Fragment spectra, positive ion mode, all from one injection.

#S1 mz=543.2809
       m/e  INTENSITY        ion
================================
  141.0186         31  C6H5O4+
  149.1335          7  C11H17+
  159.0290          8  C6H7O5+
  161.0970          9 C11H13O+
  175.1124          7 C12H15O+
  253.1954         31  C19H25+
  254.1985          6
  269.1911         10 C19H25O+
  271.2063         71 C19H27O+
  272.2093         17
  283.2068         15 C20H27O+
  295.2063         23 C21H27O+
  311.2001          8
  313.2165         39 C21H29O2+
  314.2202          7
  329.2113         32 C21H29O3+
  330.2152          6
  331.2273        100 C21H31O3+
  332.2307         27
  347.2225         31 C21H31O4+
  348.2264          8
  349.2370          9
Tentatively Cortolone-3-glucuronide, CC12CC(OC3OC(C(=O)O)C(O)C(O)C3O)CCC1CCC1C2C(=O)CC2(C)C1CCC2(O)C(O)CO or a related isomer (C27H42O11, [M+H]+). Likely class: Steroids and steroid derivatives. Estimated probability 0.51. Elutes at 4.0 min.
Possible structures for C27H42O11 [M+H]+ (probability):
  23% CC12CCC(OC3OC(C(=O)O)C(O)C(O)C3O)CC1CCC1C2C(=O)CC2(C)C1CCC2(O)C(O)CO
  13% Cortolone-3-glucuronide, CC12CC(OC3OC(C(=O)O)C(O)C(O)C3O)CCC1CCC1C2C(=O)CC2(C)C1CCC2(O)C(O)CO
  5% CC12CCC(O)CC1CCC1C2C(O)CC2(C)C1CCC2(O)C(=O)COC1OC(C(=O)O)C(O)C(O)C1O
  59% none of these

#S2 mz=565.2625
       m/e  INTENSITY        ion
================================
  163.0012          4 C6H4NaO4+
  181.0118          3
  199.0211         32 C6H8NaO6+
  217.0335          6
  333.2327          6
  387.2147         72 C21H32NaO5+
  388.2199         16
  389.2304        100 C21H34NaO5+
  390.2340         24
  391.2376          4
  405.2263          9 C21H34NaO6+
  563.2488         24
  565.2628         26 C27H42NaO11+ precursor
C27H42NaO11+; most likely C27H42O11 as [M+Na]+. No structure assigned. Estimated probability 0.73. Elutes at 4.0 min.
Possible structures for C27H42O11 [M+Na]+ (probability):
  46% Cortolone-3-glucuronide, CC12CC(OC3OC(C(=O)O)C(O)C(O)C3O)CCC1CCC1C2C(=O)CC2(C)C1CCC2(O)C(O)CO
  6% CC12CCC(O)CC1CCC1C2C(O)CC2(C)C1CCC2(O)C(=O)COC1OC(C(=O)O)C(O)C(O)C1O
  4% CC12CCC(OC3OC(C(=O)O)C(O)C(O)C3O)CC1CCC1C2C(O)CC2(C)C1CCC2(O)C(=O)CO
  44% none of these

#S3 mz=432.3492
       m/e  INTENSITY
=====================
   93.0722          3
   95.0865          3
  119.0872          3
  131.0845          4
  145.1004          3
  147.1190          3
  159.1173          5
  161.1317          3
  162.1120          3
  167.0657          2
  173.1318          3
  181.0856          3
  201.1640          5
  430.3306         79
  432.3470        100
Tentative composition C27H46NO3+. A better scan would help confirm this. Elutes at 4.0 min.

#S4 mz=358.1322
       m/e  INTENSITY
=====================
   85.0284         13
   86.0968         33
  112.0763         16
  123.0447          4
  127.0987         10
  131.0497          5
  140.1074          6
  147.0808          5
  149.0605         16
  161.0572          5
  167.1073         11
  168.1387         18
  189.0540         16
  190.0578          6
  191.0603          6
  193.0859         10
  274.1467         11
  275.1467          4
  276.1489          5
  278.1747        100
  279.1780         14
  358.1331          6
C16H24NO6S+; most likely C16H23NO6S as [M+H]+. No structure assigned. Elutes at 4.0 min.

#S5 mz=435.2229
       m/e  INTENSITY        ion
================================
   95.0860         14   C7H11+
   99.0802         12  C6H11O+
  113.0962         24  C7H13O+
  121.1026         10
  139.1113         28  C9H15O+
  141.0185         28  C6H5O4+
  149.0979          9
  163.1465         22
  177.1642         10  C13H21+
  181.0866        100 C10H13O3+
  182.0891         10
  187.1482         12  C14H19+
  195.1734         15
  205.1597         29 C14H21O+
  223.0968         32 C12H15O4+
  223.1687         70
  224.1675         13
  274.1468         17
  296.1256         98
  297.1285         15
  309.1613         11
  432.3112         12
Tentative composition C20H35O10+. Estimated probability 0.84. Elutes at 4.1 min.

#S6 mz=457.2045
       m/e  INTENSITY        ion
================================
  133.1005          5  C10H13+
  145.0998          3
  173.1323          6  C13H17+
  174.1379          4
  181.1033          4
  201.1274          4 C14H17O+
  201.1648          3
  203.1829          3
  217.1575          3
  223.1469          4
  223.1667          4
  229.1642          3
  243.1392          3
  253.0782          4
  274.1458          9
  279.0740          5
  279.1579          8 C14H24NaO4+
  279.1923          8
  281.1726        100 C14H26NaO4+
  282.1766         15
  318.1102          6
  457.2001         13 C20H34NaO10+ precursor
Tentative composition C20H34NaO10+. Another ion of the same compound would help confirm this. Estimated probability 0.80. Elutes at 4.1 min.

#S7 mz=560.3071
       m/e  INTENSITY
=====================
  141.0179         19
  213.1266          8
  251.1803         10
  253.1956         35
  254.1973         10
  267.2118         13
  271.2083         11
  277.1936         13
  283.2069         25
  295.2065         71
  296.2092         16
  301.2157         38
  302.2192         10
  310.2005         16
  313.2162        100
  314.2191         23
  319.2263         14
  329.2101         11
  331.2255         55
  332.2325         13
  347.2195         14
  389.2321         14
Tentative composition C27H46NO11+. Elutes at 4.1 min.

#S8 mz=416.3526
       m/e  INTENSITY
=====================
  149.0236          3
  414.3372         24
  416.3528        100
Tentative composition C27H46NO2+. Elutes at 4.1 min.

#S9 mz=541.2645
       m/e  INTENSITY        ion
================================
  141.0183          7  C6H5O4+
  149.1325         14  C11H17+
  175.1120          5 C12H15O+
  225.1638          9  C17H21+
  243.1748          9 C17H23O+
  253.1953          7  C19H25+
  269.1910         14 C19H25O+
  271.2065         14 C19H27O+
  283.2055          8 C20H27O+
  287.1999          7
  293.1895          9
  299.2016         16 C20H27O2+
  301.2159          5 C20H29O2+
  311.2010         30 C21H27O2+
  312.2046          7
  317.2120          6 C20H29O3+
  329.2116        100 C21H29O3+
  330.2146         25
  333.2433          6 C21H33O3+
  347.2219         99 C21H31O4+
  348.2258         24
  365.2331          8 C21H33O5+
Tentatively CC12CCC(OC3OC(C(=O)O)C(O)C(O)C3O)CC1CCC1C2C(=O)CC2(C)C1CCC2(O)C(=O)CO or a related isomer (C27H40O11, [M+H]+). Likely class: Steroids and steroid derivatives. Estimated probability 0.52. Elutes at 4.1 min.
Possible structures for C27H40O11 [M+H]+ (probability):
  33% CC12CCC(OC3OC(C(=O)O)C(O)C(O)C3O)CC1CCC1C2C(=O)CC2(C)C1CCC2(O)C(=O)CO
  23% CC12CCC(O)CC1CCC1C2C(=O)CC2(C)C1CCC2(O)C(=O)COC1OC(C(=O)O)C(O)C(O)C1O
  44% none of these

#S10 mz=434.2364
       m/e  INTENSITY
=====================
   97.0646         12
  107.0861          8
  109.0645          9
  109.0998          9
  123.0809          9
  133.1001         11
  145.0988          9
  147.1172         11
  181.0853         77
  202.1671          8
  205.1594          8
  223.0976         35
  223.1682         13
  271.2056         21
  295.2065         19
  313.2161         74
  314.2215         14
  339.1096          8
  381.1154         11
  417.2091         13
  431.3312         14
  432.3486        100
Tentative composition C24H36NO4S+. Elutes at 4.1 min.

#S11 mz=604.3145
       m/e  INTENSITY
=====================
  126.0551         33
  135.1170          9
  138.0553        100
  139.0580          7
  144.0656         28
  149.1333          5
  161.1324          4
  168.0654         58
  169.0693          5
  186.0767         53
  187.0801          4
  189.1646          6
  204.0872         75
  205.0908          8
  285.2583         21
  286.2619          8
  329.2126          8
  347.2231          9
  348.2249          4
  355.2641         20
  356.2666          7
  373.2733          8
By mass alone: 168.0654 C8H10NO3+, 144.0656 C6H10NO3+, 138.0553 C7H8NO2+, 135.1170 C10H15+, 126.0551 C6H8NO2+. Elutes at 4.1 min.

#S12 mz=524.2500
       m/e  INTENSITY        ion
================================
   84.0810          8  C5H10N+
  102.0915         42 C5H12NO+
  113.0237          3
  123.0459          8
  141.0178          6  C6H5O4+
  163.0743          6
  187.1119          4 C13H15O+
  226.1808         11 C13H24NO2+
  275.2006          3
  288.1577          4
  297.2216          5 C21H29O+
  329.2117          4
  330.2091          4
  333.2421          3
  346.1985          6
  347.1883          7
  348.2175        100 C20H30NO4+
  349.2199         24
  350.2200          5
  522.3540          5
Tentative composition C26H38NO10+. Estimated probability 0.73. Elutes at 4.1 min.

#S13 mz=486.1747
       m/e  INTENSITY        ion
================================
  126.9710          8
  141.0182          7  C6H5O4+
  167.1050          4 C8H16NaO2+
  187.0025         26
  205.0126         11
  213.0188          3
  214.9979         13
  215.1788          3
  223.0273          4
  233.0063         12 C9H6NaO6+
  253.1937          7
  254.1946          4
  255.2100         11
  271.1999          3
  273.2216          3
  275.0193          3
  289.2160         17
  290.2165          6
  309.2024          5
  310.1418        100 C17H21NNaO3+
  311.1449         22
  486.1690          7 C23H29NNaO9+ precursor
C23H29NNaO9+; most likely C23H29NO9 as [M+Na]+. No structure assigned. Another ion of the same compound would help confirm this. Estimated probability 0.77. Elutes at 4.2 min.

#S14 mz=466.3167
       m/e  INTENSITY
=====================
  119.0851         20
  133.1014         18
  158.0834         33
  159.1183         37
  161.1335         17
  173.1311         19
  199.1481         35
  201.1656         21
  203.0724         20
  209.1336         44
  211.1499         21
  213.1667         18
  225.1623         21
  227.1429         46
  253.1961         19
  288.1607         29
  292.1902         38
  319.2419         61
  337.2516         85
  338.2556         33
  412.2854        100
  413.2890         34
Tentatively glycocholic acid, CC(CCC(=O)NCC(=O)O)C1CCC2C3C(O)CC4CC(O)CCC4(C)C3CC(O)C12C (C26H43NO6, [M+H]+). Elutes at 4.2 min.

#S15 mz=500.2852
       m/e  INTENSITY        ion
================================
  135.1195         13
  141.0189         67  C6H5O4+
  162.1125         62 C7H16NO3+
  173.1340         10
  201.1635         18  C15H21+
  211.1479         14  C16H19+
  215.1800         31  C16H23+
  249.1860         17 C16H25O2+
  250.1881         15
  253.1946         44
  254.1979         11
  255.2113         36  C19H27+
  269.1941         18
  271.2060        100 C19H27O+
  272.2113         23
  273.2209         44 C19H29O+
  287.2022         13
  289.2154         35
  307.2285         17
  324.1601         16
  325.1983         42
  326.2063         14
Tentative composition C25H42NO9+. A better scan would help confirm this. Estimated probability 0.68. Elutes at 4.2 min.

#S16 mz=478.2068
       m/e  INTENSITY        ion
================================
   86.0968          4  C5H12N+
  112.0756         23 C6H10NO+
  123.0438          6  C7H7O2+
  131.0491          9   C9H7O+
  138.0915          4 C8H12NO+
  149.0599         17  C9H9O2+
  153.1161          3
  154.1230          5 C9H16NO+
  169.0651         13  C12H9O+
  173.0591          4
  187.0757         10 C12H11O2+
  189.0907          4
  197.0601          8 C13H9O2+
  215.0708         33 C13H11O3+
  216.0742          7
  287.2008         14 C19H27O2+
  300.1592         21 C18H22NO3+
  301.1635          4
  302.1755        100 C18H24NO3+
  303.1779         22
  304.1864          5
Tentative composition C24H32NO9+. A better scan would help confirm this. Estimated probability 0.76. Elutes at 4.3 min.

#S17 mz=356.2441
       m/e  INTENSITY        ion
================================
   69.0693          5    C5H9+
   71.0500          4
   79.0549         13    C6H7+
   81.0702          5    C6H9+
   85.0282          7  C4H5O2+
   91.0540          4    C7H7+
   93.0697         22    C7H9+
   95.0854          5   C7H11+
   97.0652          7   C6H9O+
  107.0857         24   C8H11+
  109.1021         20   C8H13+
  111.0819          3
  135.1172        100  C10H15+
  136.1207          9
  144.1026         21 C7H14NO2+
  145.0511          4
  145.1054          3
  149.1357          4
  153.1267         17
  213.0768          6 C10H13O5+
  297.1702          6 C16H25O5+ (C3H9N lost)
  356.2430         72 C19H34NO5+ precursor
C19H34NO5+; most likely C19H33NO5 as [M+H]+. No structure assigned. Estimated probability 0.71. Elutes at 4.3 min.

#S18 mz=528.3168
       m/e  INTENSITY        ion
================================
  121.1020         15   C9H13+
  135.1161         25
  141.0182         48  C6H5O4+
  147.1167         17  C11H15+
  151.1109         17
  154.1238         39 C9H16NO+
  161.1328         24  C12H17+
  171.1497         34
  175.1486         21  C13H19+
  189.1635         20  C14H21+
  197.0814         71 C10H13O4+
  257.2260         19  C19H29+
  281.2275         64  C21H29+
  282.2305         17
  283.2432        100  C21H31+
  284.2458         17
  299.2375         57 C21H31O+
  301.2525         85 C21H33O+
  313.2177         25
  317.2486         20 C21H33O2+
  331.2274         71 C21H31O3+
  332.2308         39
Tentative composition C27H46NO9+. A better scan would help confirm this. Estimated probability 0.73. Elutes at 4.3 min.

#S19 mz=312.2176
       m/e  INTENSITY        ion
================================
   85.0285        100  C4H5O2+
  107.0856          4
  109.1016          6   C8H13+
  111.1169          3
  135.1179          6  C10H15+
  144.1028         13 C7H14NO2+
  153.1274         14 C10H17O+
  255.1599         16 C14H23O4+ (C3H7N lost)
Ion formula C17H30NO4+; adduct and structure open. Likely class: Fatty Acyls. Estimated probability 1.00. Elutes at 4.4 min.

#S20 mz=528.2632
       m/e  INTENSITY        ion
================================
  141.0182         27  C6H5O4+
  145.1020         16  C11H13+
  147.1174         18  C11H15+
  149.1334         19  C11H17+
  159.1181         18  C12H15+
  161.1326         16  C12H17+
  175.1481         27  C13H19+
  213.1663         20
  215.1805         25  C16H23+
  279.2126         16
  281.2258         35
  283.2424         27  C21H31+
  297.2214         64 C21H29O+
  298.2254         19
  299.2373         55 C21H31O+
  301.2521         29
  309.2578        100  C23H33+
  310.2617         28
  315.2332         15 C21H31O2+
  337.2542         55 C24H33O+
  355.2649         66 C24H35O2+
  430.2939         43
Tentative composition C26H42NO8S+. Likely class: Steroids and steroid derivatives. Estimated probability 0.70. Elutes at 4.4 min.

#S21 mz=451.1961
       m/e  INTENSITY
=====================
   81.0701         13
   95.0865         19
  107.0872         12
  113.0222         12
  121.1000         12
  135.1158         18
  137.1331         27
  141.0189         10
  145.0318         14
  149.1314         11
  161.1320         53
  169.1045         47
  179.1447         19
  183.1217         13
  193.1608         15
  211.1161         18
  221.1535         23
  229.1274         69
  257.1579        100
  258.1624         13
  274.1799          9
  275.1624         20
Ion formula C21H32NaO9+; adduct and structure open. A better scan would help confirm this. Elutes at 4.4 min.

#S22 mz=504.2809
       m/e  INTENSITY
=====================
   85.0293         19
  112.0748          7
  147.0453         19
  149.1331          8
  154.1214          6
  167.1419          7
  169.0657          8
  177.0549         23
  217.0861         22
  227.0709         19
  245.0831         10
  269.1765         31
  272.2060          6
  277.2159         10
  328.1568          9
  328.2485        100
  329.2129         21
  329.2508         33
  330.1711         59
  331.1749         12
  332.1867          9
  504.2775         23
Neutral losses: C6H8O6 to 328.2485. By mass alone: 149.1331 C11H17+. Elutes at 4.5 min.

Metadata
Organism: Homo sapiens
Instrument: maXis
Run details: clinical group: pregnant; method: C18 RP-UHPLC, positive, Bruker maXis Impact; material: urine; treatment: after probiotic supplement
Data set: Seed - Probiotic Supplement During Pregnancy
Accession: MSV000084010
